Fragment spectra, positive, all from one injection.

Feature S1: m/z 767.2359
99.048,7 107.049,6 [C7H7O+] 140.034,8 142.105,5 167.992,5 171.031,5 177.113,6 199.126,6 222.144,5 245.135,6 295.184,6 309.166,5 310.153,5 335.219,5 347.197,5 350.053,6 365.061,19 366.066,10 381.089,7 395.109,100 395.198,5 395.236,6 396.114,27 397.113,20 413.128,5 436.134,5 438.247,5 455.843,5 489.303,5 567.310,6 699.387,6 709.268,5 767.229,3 [precursor]
Annotation?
Ion formula probably C40H40NaO14+. This scan alone may not settle the call. tR 4.9 min.

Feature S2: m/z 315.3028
101.061,6 [C5H9O2+] 102.053,6 [C4H8NO2+] 109.103,6 119.083,10 [C9H11+] 121.102,5 [C9H13+] 129.052,6 135.077,6 149.058,33 149.136,6 150.064,6 154.120,7 [C9H16NO+] 167.104,6 [C10H15O2+] 167.145,5 219.214,5 236.240,6 245.218,9 250.247,6 251.235,6 [C17H31O+ (loss of CH8N2O)] 254.246,96 [C16H32NO+ (loss of C2H7NO)] 255.252,19 262.249,7 [C18H32N+ (loss of 2 H2O + NH3)] 280.262,25 [C18H34NO+ (loss of H2O + NH3)] 281.212,5 281.264,5 295.205,8 297.278,5 298.271,54 [C18H36NO2+ (loss of NH3)] 299.274,18 315.299,100 [precursor]
Identity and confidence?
Ion C18H39N2O2+, likely [M+H]+ of C18H38N2O2; structure open. This scan alone may not settle the call. tR 5.0 min.
Ranked candidates for C18H38N2O2 [M+H]+: N-[2-(2-hydroxyethylamino)ethyl]tetradecanamide, CCCCCCCCCCCCCC(=O)NCCNCCO, p=0.10; something else, p=0.90

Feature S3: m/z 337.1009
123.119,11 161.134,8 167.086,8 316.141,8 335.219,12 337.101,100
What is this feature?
Ion formula probably C18H18NaO5+. Another ion of the same compound would help confirm this. tR 5.0 min.

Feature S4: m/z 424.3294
101.095,8 [C6H13O+] 115.076,14 [C6H11O2+] 116.082,9 117.092,23 [C6H13O2+] 120.084,9 156.069,9 156.932,9 157.121,100 [C9H17O2+] 158.124,30 175.132,14 [C9H19O3+] 175.161,10 183.109,9 215.162,41 [C12H23O3+] 219.134,7 [C14H19O2+] 219.173,7 [C15H23O+] 233.182,14 241.198,7 251.187,8 [C12H27O5+] 272.157,9 273.205,13 281.165,8 289.111,7 307.163,7 313.196,7 332.216,7 349.247,10 365.131,9 367.194,7 389.208,7 407.239,7 407.299,71 [C21H43O7+ (loss of NH3)] 408.302,23 409.318,8 417.310,7 422.341,7 424.329,12 [precursor]
Best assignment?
Ion C21H46NO7+, likely [M+NH4]+ of C21H42O7; structure open. This scan alone may not settle the call. tR 5.0 min.
Ranked candidates for C21H42O7 [M+NH4]+: C=CCOCC(C)OCC(C)OCC(C)OCC(C)OCC(C)OCC(C)O, p=0.39; 1,5,9,13,17,21,25-heptaoxacyclooctacosane, C1COCCCOCCCOCCCOCCCOCCCOCCCOC1, p=0.03; something else, p=0.58

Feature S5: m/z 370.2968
109.102,2 [C8H13+] 135.120,2 144.105,2 163.109,2 173.099,3 184.068,2 191.095,2 191.176,3 192.180,2 193.154,2 196.033,2 204.021,2 209.189,6 [C14H25O+] 210.189,2 227.139,2 241.143,2 [C13H21O4+] 254.245,20 [C16H32NO+] 255.161,2 255.249,2 260.170,2 268.259,2 269.145,2 269.181,2 282.931,2 291.232,2 [C19H31O2+ (loss of C2H9NO2)] 311.221,16 [C18H31O4+ (loss of C3H9N)] 312.166,2 312.232,2 313.222,3 313.277,2 327.304,3 336.134,2 351.144,2 357.219,2 368.212,3 370.294,100 [precursor]
What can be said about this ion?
Ion formula probably C21H40NO4+. tR 5.1 min.

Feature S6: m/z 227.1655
93.068,11 [C7H9+] 95.085,7 [C7H11+] 96.085,4 97.061,11 107.084,12 [C8H11+] 118.930,4 121.098,7 127.112,9 [C8H15O+] 131.082,8 131.113,5 133.101,8 [C10H13+ (loss of C3H10O3)] 134.102,5 135.116,44 [C10H15+ (loss of C3H8O3)] 136.118,8 139.074,16 [C8H11O2+ (loss of C5H12O)] 142.962,5 149.132,67 [C11H17+ (loss of C2H6O3)] 150.135,13 151.111,41 [C10H15O+ (loss of C3H8O2)] 152.112,6 153.087,10 153.126,100 [C10H17O+ (loss of C3H6O2)] 154.131,12 159.116,15 [C12H15+ (loss of CH8O3)] 167.145,8 168.144,5 175.150,5 177.126,50 [C12H17O+ (loss of CH6O2)] 178.126,5 186.953,7 191.178,5 195.138,13 [C12H19O2+ (loss of CH4O)] 209.152,29 [C13H21O2+ (loss of H2O)] 210.153,7 214.154,5 225.144,7
Which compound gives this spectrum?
Tentatively Methyl dihydrojasmonate, CCCCCC1C(=O)CCC1CC(=O)OC or a related isomer (C13H22O3, [M+H]+). tR 5.1 min.
Ranked candidates for C13H22O3 [M+H]+: Methyl dihydrojasmonate, CCCCCC1C(=O)CCC1CC(=O)OC, p=0.12; something else, p=0.88

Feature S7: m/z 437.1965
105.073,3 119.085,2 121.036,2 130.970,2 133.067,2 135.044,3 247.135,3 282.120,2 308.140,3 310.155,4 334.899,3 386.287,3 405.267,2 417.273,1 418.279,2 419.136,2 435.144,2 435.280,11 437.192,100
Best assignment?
Ion formula probably C24H30NaO6+. Another ion of the same compound would help confirm this. tR 5.2 min.

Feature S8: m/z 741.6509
117.090,5 [C6H13O2+] 119.081,3 132.092,3 136.086,3 141.068,3 141.085,3 147.077,3 181.091,4 243.095,4 268.263,100 [C17H34NO+] 269.265,25 270.274,4 281.135,3 327.199,3 329.315,32 330.319,10 331.180,3 370.329,3 371.328,27 372.329,12 393.298,5 412.754,3 415.208,3 432.242,4 437.196,9 447.309,3 535.272,3 675.457,3 741.641,15 [precursor]
What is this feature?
Ion formula probably C42H85N4O6+. This scan alone may not settle the call. tR 5.2 min.
Ranked candidates for C21H42N2O3 [2M+H]+: Myristamidopropyl betaine, CCCCCCCCCCCCCC(=O)NCCC[N+](C)(C)CC(=O)[O-], p=0.30; something else, p=0.70

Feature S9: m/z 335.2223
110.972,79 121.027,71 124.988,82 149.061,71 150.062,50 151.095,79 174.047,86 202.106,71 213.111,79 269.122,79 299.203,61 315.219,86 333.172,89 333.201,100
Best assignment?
Ion formula probably C20H31O4+. This scan alone may not settle the call. tR 5.2 min.

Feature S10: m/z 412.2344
105.032,38 [C7H5O+] 106.038,8 119.084,33 [C9H11+] 120.089,8 131.975,10 157.099,8 [C12H13+] 177.089,100 [C11H13O2+] 178.092,13 189.001,8 [C6H5O7+] 201.108,12 223.134,9 229.062,8 273.166,20 [C14H25O5+] 274.170,8 292.216,8 301.135,5 314.277,9 368.147,8 370.201,8 375.169,8 377.198,9 [C21H29O6+ (loss of H2O + NH3)] 378.198,8 379.231,8 388.287,8 391.092,8 393.268,6 395.209,7 [C21H31O7+ (loss of NH3)]
What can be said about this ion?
Ion C21H34NO7+, likely [M+NH4]+ of C21H30O7; structure open. tR 5.3 min.

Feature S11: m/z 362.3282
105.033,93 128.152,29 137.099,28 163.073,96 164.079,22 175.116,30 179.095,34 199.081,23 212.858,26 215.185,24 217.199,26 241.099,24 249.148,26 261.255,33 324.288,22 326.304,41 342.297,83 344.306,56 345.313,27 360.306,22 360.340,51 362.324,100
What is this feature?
Ion formula probably C20H44NO4+. This scan alone may not settle the call. Some main peaks are unassigned, so the spectrum may be mixed. tR 5.3 min.

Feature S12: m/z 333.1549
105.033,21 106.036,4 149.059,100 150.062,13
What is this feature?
[M+NH4]+ of C18H18O5, probably Diethylene glycol dibenzoate, O=C(OCCOCCOC(=O)c1ccccc1)c1ccccc1. The selected precursor is its M+1 isotope peak. tR 5.4 min.

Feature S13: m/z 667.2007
91.053,4 105.035,3 133.085,5 [C6H13O3+] 199.167,5 [C12H23O2+] 211.124,4 212.963,4 240.008,4 241.989,6 250.173,4 281.265,4 295.218,5 303.179,4 305.246,4 310.037,4 313.186,5 334.090,4 337.106,8 351.118,6 351.210,7 353.077,100 354.080,34 355.080,12 357.905,5 365.226,3 368.911,4 406.998,4 439.293,4 460.125,4 507.666,4 510.214,4 535.222,4 579.747,4 602.328,4 627.298,6 638.045,4 663.691,4
Annotation?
Ion formula probably C32H36NaO14+. This scan alone may not settle the call. tR 5.4 min.

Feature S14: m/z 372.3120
105.032,3 [C7H5O+] 119.086,2 [C9H11+] 122.053,2 133.085,2 144.102,2 [C7H14NO2+] 149.058,5 [C9H9O2+] 155.104,2 [C9H15O2+] 171.098,2 189.111,2 [C9H17O4+] 196.097,2 209.113,2 211.200,2 212.212,2 214.139,2 215.272,2 227.122,1 240.038,2 243.209,2 [C18H27+] 268.264,3 [C17H34NO+] 269.261,2 283.279,2 287.009,2 289.135,3 313.234,15 [C18H33O4+ (loss of C3H9N)] 314.236,1 333.144,2 370.259,2 370.287,2 370.348,2 372.308,100 [precursor]
Annotation?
Ion formula probably C21H42NO4+. tR 5.4 min.

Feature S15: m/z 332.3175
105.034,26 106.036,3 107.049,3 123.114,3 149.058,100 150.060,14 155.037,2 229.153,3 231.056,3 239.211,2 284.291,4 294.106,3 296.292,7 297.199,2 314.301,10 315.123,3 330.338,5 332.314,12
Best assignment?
Ion formula probably C19H42NO3+. tR 5.4 min.

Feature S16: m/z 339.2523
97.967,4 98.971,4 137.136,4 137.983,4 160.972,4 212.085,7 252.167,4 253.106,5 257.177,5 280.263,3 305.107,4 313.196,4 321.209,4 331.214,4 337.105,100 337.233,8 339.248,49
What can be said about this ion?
Ion formula probably C18H36NaO4+. This scan alone may not settle the call. Some main peaks are unassigned, so the spectrum may be mixed. tR 5.4 min.

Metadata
Organism or sample type: Homo sapiens
Instrument: maXis
Sample metadata: material: skin swab
Data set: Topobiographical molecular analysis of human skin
